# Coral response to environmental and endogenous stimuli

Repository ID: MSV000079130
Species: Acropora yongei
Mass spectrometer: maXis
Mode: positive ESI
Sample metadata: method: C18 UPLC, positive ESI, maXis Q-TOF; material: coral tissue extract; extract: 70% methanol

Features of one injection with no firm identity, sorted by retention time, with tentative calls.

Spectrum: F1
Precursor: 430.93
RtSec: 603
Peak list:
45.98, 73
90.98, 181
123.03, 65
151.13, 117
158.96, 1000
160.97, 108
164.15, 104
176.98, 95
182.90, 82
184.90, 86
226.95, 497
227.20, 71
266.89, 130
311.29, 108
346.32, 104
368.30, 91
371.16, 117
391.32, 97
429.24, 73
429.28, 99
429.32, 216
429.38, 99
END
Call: Reads as inorganic or metal-containing ion. This scan alone may not settle the call. Confidence 0.74.

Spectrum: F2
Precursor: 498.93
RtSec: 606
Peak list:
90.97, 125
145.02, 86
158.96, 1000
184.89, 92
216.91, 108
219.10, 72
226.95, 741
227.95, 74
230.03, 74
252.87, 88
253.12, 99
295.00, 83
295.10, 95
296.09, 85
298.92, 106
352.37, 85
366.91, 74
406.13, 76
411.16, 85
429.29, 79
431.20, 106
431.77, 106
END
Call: Reads as inorganic or metal-containing ion. This scan alone may not settle the call. Confidence 0.78.

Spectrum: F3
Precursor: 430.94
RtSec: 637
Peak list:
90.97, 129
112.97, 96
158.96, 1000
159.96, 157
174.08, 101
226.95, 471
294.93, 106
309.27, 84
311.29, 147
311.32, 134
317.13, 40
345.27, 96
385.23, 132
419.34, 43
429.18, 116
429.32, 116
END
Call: Reads as inorganic or metal-containing ion. Confidence 0.80.

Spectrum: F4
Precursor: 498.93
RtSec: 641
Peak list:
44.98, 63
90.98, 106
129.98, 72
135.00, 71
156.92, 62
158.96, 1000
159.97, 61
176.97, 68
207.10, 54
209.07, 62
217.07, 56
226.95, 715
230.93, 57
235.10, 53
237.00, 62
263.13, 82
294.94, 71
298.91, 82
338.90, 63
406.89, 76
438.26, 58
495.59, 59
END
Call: Reads as inorganic or metal-containing ion. This scan alone may not settle the call. Confidence 0.65.

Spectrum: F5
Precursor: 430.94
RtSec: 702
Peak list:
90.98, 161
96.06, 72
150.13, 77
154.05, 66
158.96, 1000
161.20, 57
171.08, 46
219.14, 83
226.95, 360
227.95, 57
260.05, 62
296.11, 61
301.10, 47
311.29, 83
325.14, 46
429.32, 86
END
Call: Reads as inorganic or metal-containing ion. Confidence 0.80.

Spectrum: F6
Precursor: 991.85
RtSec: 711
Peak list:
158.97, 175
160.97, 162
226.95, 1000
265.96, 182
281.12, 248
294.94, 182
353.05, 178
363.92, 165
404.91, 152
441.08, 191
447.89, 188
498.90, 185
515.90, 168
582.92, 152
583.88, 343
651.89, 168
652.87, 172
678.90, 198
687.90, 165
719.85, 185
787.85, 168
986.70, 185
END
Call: Ion formula probably C63H111N2O6+. This ion alone may not settle the call.

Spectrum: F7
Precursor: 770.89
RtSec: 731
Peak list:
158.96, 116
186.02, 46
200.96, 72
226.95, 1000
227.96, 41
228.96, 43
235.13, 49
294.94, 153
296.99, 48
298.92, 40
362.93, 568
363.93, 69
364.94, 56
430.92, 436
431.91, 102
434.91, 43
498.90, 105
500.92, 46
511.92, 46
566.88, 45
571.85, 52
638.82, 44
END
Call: Likely salt cluster ion: C12H22O20P2Na8K+. Confidence 0.59.

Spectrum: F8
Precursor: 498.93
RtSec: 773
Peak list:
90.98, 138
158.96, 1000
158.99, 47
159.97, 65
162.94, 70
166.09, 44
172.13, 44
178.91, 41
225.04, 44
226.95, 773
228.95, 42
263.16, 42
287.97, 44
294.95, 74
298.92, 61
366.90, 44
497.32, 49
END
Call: Reads as inorganic or metal-containing ion. Confidence 0.80.
